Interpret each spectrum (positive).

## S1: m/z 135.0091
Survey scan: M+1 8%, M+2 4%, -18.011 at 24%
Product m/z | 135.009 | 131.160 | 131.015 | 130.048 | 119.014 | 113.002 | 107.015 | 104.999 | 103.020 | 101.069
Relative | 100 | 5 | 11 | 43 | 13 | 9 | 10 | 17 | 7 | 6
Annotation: Precursor loses CO to 107.015, CH2O to 104.999. Elutes at 9.9 min. Collision energy 8.

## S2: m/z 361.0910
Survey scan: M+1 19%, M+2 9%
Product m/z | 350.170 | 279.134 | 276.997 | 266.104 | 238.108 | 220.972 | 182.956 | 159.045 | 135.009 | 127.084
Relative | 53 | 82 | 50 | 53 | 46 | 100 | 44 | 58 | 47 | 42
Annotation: Reads as iron adduct ion (FeC14H25O7+). (p = 0.67). Elutes at 10.0 min. Collision energy 26.

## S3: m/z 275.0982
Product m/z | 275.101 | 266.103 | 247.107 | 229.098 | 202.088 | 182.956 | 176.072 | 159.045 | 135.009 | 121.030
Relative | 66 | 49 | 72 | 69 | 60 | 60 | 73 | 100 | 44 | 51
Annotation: Not annotated. Elutes at 10.0 min. Collision energy 20.

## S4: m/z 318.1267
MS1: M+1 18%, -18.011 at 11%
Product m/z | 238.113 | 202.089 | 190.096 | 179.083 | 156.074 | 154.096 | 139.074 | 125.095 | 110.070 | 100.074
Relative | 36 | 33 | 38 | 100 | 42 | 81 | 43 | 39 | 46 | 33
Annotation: Ion formula probably C12H20N3O7+. This spectrum alone may not be enough to confirm it. Elutes at 10.0 min. Collision energy 23.

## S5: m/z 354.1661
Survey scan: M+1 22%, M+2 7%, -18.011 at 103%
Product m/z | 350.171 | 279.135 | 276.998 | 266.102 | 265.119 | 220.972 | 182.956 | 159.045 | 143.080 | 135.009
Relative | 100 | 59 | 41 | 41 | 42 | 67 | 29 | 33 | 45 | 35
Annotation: Precursor loses C2H5NO2 to 279.135. By mass alone: 143.080 C6H11N2O2+. Elutes at 10.0 min. Collision energy 26.

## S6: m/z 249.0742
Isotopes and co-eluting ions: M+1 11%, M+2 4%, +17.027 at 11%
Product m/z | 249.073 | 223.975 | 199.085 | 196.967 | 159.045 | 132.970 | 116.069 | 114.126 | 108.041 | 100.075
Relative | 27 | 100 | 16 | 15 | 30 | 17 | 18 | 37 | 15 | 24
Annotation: By mass alone: 116.069 C5H10NO2+. Elutes at 10.1 min. Collision energy 17.

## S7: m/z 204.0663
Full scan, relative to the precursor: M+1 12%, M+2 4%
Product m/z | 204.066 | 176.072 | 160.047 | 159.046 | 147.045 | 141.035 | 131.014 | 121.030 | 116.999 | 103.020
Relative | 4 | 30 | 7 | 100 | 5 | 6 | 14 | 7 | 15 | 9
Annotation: Precursor loses CO to 176.072, CH3NO to 159.046. Ranked ion formulas (unconfirmed): C8H14NO3S+ (score 0.84, explains 74%). Assuming C8H14NO3S+: peaks explained: 176.072 C7H14NO2S+, 159.046 C7H11O2S+, 147.045 C6H11O2S+, 141.035 C7H9OS+, 131.014 C5H7O2S+, 116.999 C4H5O2S+, 103.020 C4H7OS+. Elutes at 10.1 min. Collision energy 14.

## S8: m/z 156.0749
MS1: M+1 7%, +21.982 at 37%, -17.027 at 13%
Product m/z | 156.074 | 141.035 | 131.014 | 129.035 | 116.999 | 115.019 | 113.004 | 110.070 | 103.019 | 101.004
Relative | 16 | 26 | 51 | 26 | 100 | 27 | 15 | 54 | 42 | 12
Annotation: Likely histidine, NC(Cc1c[nH]cn1)C(=O)O (C6H9N3O2, [M+H]+). Some main peaks are unassigned, so the spectrum may be mixed. Elutes at 10.1 min. Collision energy 10.

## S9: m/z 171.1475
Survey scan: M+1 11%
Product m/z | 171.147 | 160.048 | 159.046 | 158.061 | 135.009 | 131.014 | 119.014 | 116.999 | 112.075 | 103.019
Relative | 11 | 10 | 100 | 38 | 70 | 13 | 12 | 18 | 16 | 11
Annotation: Precursor loses C3H9N to 112.075. Elutes at 10.1 min. Collision energy 11.

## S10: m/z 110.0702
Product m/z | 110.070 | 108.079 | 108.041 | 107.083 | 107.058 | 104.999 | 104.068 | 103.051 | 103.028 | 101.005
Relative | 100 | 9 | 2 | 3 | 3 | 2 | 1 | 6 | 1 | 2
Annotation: Composition C5H8N3+; not identified further. Possibly formed in the source. Elutes at 10.2 min. Collision energy 6.

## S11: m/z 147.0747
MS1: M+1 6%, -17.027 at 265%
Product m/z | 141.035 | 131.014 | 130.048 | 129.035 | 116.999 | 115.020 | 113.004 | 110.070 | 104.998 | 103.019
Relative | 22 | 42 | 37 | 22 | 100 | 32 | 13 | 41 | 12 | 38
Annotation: Precursor loses NH3 to 130.048. By mass alone: 130.048 C5H8NO3+, 110.070 C5H8N3+. Elutes at 10.3 min. Collision energy 9.3.

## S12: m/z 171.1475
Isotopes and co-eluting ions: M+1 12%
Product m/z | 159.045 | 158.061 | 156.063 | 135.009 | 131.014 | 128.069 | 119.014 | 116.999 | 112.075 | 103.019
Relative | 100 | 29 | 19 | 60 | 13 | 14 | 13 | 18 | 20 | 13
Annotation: Precursor loses C3H9N to 112.075. Elutes at 10.7 min. Collision energy 11.

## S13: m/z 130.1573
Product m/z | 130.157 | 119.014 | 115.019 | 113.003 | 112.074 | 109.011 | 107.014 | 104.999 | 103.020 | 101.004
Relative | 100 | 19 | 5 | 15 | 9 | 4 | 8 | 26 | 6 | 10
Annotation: Ion formula probably C8H20N+. Possibly formed in the source. The spectrum may be mixed. Elutes at 10.7 min. Collision energy 8.

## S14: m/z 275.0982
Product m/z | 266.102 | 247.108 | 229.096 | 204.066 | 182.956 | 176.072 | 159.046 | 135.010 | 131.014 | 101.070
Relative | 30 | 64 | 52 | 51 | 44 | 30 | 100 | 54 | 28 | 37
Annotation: By mass alone: 101.070 C4H9N2O+. Elutes at 10.8 min. Collision energy 20.

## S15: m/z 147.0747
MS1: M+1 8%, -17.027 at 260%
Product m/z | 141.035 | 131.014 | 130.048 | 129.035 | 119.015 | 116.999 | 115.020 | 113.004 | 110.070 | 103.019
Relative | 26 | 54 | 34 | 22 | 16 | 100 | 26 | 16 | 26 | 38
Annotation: Ion formula probably C5H11N2O3+. Another ion of the same compound would help confirm this. Some main peaks are unassigned, so the spectrum may be mixed. Elutes at 10.8 min. Collision energy 9.3.

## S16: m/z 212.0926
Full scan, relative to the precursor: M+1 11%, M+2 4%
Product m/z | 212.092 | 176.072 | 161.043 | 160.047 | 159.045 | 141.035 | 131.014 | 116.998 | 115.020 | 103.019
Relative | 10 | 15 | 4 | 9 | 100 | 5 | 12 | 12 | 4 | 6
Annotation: Precursor loses 2 H2O to 176.072. Ranked ion formulas (unconfirmed): C7H18NO4S+ (score 0.32, explains 48%). Elutes at 10.9 min. Collision energy 14.5.

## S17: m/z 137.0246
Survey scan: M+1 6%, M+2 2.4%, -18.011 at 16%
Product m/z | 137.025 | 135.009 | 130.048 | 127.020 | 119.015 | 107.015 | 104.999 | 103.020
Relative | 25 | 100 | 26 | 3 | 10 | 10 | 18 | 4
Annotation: Precursor loses CH4O to 104.999. Elutes at 10.9 min. Collision energy 8.5.

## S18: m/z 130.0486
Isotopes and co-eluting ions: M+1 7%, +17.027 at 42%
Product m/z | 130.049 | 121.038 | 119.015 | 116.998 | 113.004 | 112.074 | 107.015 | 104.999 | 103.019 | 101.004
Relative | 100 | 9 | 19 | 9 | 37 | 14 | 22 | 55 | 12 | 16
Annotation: Ion formula probably C5H8NO3+. A better scan would help confirm this. Elutes at 10.9 min. Collision energy 8.

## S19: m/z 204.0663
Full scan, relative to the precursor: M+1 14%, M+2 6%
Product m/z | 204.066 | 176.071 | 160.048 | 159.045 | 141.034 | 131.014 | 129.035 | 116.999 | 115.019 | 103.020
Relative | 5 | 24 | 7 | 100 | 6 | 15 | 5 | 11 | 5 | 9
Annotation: Precursor loses CO to 176.071, CH3NO to 159.045. Ranked ion formulas (unconfirmed): C8H14NO3S+ (score 0.62, explains 56%). Assuming C8H14NO3S+: assigned ions: 159.045 C7H11O2S+, 131.014 C5H7O2S+, 129.035 C6H9OS+, 116.999 C4H5O2S+, 103.020 C4H7OS+. Elutes at 10.9 min. Collision energy 14.

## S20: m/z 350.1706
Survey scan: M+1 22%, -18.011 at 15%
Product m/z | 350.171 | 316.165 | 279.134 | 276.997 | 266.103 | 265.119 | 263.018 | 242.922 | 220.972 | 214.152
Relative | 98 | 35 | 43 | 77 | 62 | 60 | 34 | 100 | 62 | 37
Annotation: No confident match or formula. Elutes at 11.0 min. Collision energy 26.

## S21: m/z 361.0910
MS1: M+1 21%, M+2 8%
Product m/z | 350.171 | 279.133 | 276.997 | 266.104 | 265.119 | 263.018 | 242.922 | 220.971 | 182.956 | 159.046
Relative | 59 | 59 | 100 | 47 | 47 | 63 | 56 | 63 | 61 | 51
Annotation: No confident match or formula. Elutes at 11.0 min. Collision energy 26.

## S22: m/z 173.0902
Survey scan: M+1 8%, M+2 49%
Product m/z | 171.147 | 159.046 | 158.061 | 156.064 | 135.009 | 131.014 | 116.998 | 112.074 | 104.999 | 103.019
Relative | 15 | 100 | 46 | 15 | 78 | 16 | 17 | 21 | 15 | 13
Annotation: Ion formula probably C7H13N2O3+. This spectrum alone may not be enough to confirm it. Some main peaks are unassigned, so the spectrum may be mixed. Elutes at 11.0 min. Collision energy 11.

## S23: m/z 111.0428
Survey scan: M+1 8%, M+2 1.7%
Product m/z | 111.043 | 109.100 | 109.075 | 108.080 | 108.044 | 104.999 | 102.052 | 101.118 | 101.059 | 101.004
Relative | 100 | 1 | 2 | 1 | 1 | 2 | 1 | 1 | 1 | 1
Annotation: Unknown. Elutes at 11.0 min. Collision energy 6.

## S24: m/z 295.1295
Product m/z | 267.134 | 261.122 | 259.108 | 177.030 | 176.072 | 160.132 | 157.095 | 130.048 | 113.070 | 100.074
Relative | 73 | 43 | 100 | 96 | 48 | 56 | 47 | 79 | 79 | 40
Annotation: Precursor loses CO to 267.134, 2 H2O to 259.108. By mass alone: 130.048 C5H8NO3+, 113.070 C5H9N2O+. Ranked ion formulas (unconfirmed): C11H23N2O5S+ (score 0.33, explains 70%). Elutes at 11.1 min. Collision energy 21.

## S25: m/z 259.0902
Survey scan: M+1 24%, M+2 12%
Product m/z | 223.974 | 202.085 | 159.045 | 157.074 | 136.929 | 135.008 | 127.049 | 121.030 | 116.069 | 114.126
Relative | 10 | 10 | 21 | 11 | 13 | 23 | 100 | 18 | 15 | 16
assignment | - | - | - | - | - | - | C5H7N2O2+ | - | C5H10NO2+ | -
Annotation: Ion C10H15N2O6+, likely [M+H]+ of C10H14N2O6; structure open. (p = 0.82). Elutes at 11.1 min. Collision energy 18.

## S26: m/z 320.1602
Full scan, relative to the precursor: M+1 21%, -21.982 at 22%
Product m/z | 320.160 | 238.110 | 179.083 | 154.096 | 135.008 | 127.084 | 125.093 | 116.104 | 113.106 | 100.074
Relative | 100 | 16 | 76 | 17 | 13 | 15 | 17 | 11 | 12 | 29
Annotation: By mass alone: 154.096 C7H12N3O+, 113.106 C6H13N2+. Elutes at 11.1 min. Collision energy 23.

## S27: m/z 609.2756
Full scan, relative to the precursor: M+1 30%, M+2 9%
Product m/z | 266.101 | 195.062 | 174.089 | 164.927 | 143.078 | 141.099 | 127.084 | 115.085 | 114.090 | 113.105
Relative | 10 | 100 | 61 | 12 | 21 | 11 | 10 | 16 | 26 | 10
assignment | C13H16NO5+ | C10H11O4+ | C11H12NO+ | - | - | - | - | C5H11N2O+ | C6H12NO+ | -
Annotation: [M+H]+ of C33H40N2O9; best candidate, uncertain: Reserpine, COC(=O)C1C2CC3c4[nH]c5cc(OC)ccc5c4CCN3CC2CC(OC(=O)c2cc(OC)c(OC)c(OC)c2)C1OC. (p = 0.61). Elutes at 11.2 min. Collision energy 46.
Ranked candidates for C33H40N2O9 [M+H]+: Reserpine, COC(=O)C1C2CC3c4[nH]c5cc(OC)ccc5c4CCN3CC2CC(OC(=O)c2cc(OC)c(OC)c(OC)c2)C1OC (0.61) | Methoserpidine, COC(=O)C1C2CC3c4[nH]c5ccc(OC)cc5c4CCN3CC2CC(OC(=O)c2cc(OC)c(OC)c(OC)c2)C1OC (0.12) | something else (0.27)

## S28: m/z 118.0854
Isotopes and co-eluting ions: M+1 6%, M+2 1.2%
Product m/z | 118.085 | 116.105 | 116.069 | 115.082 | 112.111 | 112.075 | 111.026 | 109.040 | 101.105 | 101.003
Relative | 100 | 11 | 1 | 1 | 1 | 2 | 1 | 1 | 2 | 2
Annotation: Composition C5H12NO2+; not identified further. A better scan would help confirm this. Elutes at 11.3 min. Collision energy 7.

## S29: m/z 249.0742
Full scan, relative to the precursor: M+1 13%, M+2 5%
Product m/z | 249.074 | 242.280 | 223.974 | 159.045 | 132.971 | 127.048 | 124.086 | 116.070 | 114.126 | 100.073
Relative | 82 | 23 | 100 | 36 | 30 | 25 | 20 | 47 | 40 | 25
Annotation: By mass alone: 116.070 C5H10NO2+. Elutes at 11.3 min. Collision energy 17.

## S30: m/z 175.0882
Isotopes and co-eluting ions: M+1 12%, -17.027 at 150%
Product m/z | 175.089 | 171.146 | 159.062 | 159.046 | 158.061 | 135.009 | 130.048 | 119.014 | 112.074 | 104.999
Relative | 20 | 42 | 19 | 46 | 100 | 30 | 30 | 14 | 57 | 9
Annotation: Precursor loses NH3 to 158.061. Elutes at 11.3 min. Collision energy 12.

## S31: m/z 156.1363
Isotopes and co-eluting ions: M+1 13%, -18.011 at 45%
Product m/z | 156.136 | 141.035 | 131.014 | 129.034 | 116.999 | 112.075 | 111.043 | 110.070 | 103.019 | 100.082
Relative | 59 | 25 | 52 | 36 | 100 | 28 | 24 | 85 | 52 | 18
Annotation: Unknown. Elutes at 11.4 min. Collision energy 10.

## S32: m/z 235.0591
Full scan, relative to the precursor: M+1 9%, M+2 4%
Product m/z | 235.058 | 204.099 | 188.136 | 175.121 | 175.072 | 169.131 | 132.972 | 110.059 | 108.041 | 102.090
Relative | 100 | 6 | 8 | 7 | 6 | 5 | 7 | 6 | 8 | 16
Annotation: Unknown. Elutes at 11.4 min. Collision energy 16.

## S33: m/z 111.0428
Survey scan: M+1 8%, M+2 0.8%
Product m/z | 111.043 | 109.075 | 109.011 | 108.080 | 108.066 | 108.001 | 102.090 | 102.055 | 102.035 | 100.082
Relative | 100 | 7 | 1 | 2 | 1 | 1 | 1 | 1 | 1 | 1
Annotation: Unknown. Elutes at 11.4 min. Collision energy 6.

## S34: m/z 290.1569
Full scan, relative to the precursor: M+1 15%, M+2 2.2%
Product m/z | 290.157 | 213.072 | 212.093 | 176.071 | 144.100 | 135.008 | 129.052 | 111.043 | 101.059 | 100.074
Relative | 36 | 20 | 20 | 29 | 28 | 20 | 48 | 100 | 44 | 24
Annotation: Precursor loses C6H10O4 to 144.100. Elutes at 11.5 min. Collision energy 21.

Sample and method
Species: Homo sapiens
Acquired on: Agilent 6550 QTOF
Material: follicular fluid
Method: HILIC positive mode
This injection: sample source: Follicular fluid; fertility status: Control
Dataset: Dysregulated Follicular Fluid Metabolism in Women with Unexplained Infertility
